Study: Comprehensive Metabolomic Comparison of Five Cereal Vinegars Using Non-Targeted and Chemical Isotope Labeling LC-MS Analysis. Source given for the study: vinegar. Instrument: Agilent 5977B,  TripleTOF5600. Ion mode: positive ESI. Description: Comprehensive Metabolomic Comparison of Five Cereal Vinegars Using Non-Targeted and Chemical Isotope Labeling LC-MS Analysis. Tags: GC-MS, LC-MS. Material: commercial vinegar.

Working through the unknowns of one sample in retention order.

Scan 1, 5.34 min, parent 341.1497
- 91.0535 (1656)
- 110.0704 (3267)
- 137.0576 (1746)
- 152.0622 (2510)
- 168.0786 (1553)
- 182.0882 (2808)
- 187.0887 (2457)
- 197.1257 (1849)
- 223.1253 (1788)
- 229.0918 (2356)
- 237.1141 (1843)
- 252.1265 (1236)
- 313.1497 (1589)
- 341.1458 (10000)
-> No confident match or formula.

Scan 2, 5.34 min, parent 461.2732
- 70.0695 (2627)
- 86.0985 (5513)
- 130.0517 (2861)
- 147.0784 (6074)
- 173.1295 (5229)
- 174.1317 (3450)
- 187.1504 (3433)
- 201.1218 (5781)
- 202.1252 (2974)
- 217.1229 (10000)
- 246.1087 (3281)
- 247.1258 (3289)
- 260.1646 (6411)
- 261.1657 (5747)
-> Unknown.

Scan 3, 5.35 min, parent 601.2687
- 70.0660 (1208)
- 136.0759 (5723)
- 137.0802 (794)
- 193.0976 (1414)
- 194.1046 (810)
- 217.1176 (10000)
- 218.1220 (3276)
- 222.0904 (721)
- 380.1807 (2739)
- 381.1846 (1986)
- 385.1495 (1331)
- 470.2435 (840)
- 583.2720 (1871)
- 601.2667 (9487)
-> Likely formula C29H37N5O9 ([M+H]+, ion C29H38N5O9+). Class: Polypeptides. What was isolated is the M+1 isotope of that ion. (p = 0.88)
